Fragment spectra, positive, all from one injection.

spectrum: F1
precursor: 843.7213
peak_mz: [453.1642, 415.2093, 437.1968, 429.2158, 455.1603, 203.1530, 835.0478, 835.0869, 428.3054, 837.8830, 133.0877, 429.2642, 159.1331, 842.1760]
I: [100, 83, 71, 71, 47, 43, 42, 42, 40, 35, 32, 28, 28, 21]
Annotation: Best ion formula, uncertain: C57H95O4+. Eluted at 0.7 min.

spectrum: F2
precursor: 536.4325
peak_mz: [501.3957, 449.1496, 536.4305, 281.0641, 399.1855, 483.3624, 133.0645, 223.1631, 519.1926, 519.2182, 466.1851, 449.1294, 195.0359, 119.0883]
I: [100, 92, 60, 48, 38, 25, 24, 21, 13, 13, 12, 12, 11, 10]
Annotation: Precursor loses H2O + NH3 to 501.3957. Eluted at 1.1 min.

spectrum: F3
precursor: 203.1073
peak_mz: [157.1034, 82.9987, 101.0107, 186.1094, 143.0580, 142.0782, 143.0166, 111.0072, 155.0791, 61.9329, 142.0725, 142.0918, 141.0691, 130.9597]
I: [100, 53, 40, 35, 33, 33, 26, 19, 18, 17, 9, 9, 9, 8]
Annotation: Best ion formula, uncertain: C13H15O2+. The call may need more than this one scan. Some main peaks are unassigned, so the spectrum may be mixed. Eluted at 1.6 min.

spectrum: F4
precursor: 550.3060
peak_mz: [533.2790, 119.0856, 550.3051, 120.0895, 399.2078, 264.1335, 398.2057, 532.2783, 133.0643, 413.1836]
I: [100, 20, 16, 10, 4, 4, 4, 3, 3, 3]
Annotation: Precursor loses NH3 to 533.2790. By mass alone: 119.0856 C9H11+. Eluted at 2.3 min.

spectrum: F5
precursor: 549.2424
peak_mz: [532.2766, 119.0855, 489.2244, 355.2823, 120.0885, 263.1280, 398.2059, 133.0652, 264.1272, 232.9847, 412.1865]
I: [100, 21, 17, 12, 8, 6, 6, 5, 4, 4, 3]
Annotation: Precursor loses C2H4O2 to 489.2244. By mass alone: 119.0855 C9H11+. Eluted at 2.4 min.

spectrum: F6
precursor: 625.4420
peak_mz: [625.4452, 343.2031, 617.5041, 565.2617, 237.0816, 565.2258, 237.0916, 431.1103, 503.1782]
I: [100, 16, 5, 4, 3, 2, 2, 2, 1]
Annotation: Candidate ion formulas, none certain: C32H66O9P+ (48% of fragment height). Eluted at 2.6 min.

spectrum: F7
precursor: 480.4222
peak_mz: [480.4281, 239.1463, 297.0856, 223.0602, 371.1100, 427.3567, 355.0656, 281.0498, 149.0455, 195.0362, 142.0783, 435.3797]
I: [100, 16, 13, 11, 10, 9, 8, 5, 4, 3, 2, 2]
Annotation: Best ion formula, uncertain: C26H58NO6+. This scan alone may not settle the call. Eluted at 2.7 min.

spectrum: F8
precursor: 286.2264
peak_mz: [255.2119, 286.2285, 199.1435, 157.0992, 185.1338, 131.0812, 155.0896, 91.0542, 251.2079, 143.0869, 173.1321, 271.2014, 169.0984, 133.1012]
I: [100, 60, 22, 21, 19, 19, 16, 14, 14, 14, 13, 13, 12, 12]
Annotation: By mass alone: 173.1321 C13H17+, 133.1012 C10H13+, 91.0542 C7H7+. Eluted at 2.7 min.

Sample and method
Source: Homo sapiens
Sample: time: baseline; treatment: before aromatase inhibitor therapy; method: positive mode; clinical group: no significant arthralgia, stayed on therapy; material: serum
Dataset: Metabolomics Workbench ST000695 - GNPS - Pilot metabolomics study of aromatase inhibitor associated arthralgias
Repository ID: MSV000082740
